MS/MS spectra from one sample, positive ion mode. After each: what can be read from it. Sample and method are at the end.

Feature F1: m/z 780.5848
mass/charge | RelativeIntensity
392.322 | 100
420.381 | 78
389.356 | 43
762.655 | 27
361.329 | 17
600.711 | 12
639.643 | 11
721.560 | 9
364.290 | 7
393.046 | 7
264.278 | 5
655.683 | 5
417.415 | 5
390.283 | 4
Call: Tentative composition C45H83NO7P+. Retention time: 60.9 min.

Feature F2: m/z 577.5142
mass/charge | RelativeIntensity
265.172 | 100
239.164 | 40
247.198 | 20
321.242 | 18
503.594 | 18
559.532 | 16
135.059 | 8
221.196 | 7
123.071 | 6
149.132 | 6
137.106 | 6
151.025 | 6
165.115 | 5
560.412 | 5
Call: The ion is C37H69O4+. This scan alone may not settle the call. Retention time: 60.9 min.

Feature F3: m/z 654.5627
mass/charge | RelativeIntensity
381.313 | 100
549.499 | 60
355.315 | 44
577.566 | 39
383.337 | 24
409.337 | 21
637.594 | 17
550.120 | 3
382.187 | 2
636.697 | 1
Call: The ion is C39H76NO6+. This scan alone may not settle the call. Retention time: 61.0 min.

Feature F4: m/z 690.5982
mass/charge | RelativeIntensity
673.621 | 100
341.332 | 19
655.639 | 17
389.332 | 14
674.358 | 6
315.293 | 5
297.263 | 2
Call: Reads as inorganic or metal-containing ion. Retention time: 61.0 min.

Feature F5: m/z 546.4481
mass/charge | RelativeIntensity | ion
100.112 | 100 | C6H14N+
261.146 | 9 | C16H21O3+
276.171 | 7 | 
252.267 | 5 | C17H34N+
95.085 | 4 | 
264.268 | 3 | 
123.080 | 2 | 
109.101 | 2 | 
135.114 | 2 | 
121.064 | 2 | 
228.804 | 2 | 
217.891 | 2 | 
500.359 | 2 | 
394.441 | 2 | 
Call: Tentative composition C34H60NO4+. This scan alone may not settle the call. Retention time: 61.1 min.

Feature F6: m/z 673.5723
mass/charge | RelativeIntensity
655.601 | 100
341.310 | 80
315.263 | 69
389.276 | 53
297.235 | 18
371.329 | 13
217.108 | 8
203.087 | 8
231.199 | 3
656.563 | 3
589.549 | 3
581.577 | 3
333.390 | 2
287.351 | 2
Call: Tentative composition C43H77O5+. Much of the strong signal is not assigned to this ion. Retention time: 61.2 min.

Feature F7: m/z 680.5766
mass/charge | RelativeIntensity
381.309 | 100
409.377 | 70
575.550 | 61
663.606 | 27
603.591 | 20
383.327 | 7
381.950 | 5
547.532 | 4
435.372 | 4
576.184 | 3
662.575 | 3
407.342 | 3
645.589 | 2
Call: The ion is C41H78NO6+. This scan alone may not settle the call. Retention time: 61.2 min.

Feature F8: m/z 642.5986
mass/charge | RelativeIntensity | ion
262.251 | 100 | C18H32N+
280.263 | 17 | C18H34NO+
276.266 | 12 | 
250.251 | 10 | C17H32N+
264.267 | 10 | C18H34N+
331.175 | 4 | 
134.082 | 4 | 
178.803 | 4 | 
426.183 | 4 | 
184.981 | 3 | 
Call: Tentative composition C39H80NO5+. This scan alone may not settle the call. Retention time: 61.4 min.

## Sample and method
Source: Mus musculus
Acquired on: LTQ Orbitrap Velos
This injection: method: lipidomics LC-MS/MS positive mode, LTQ Orbitrap Velos; time: 7 days; material: lung
Study: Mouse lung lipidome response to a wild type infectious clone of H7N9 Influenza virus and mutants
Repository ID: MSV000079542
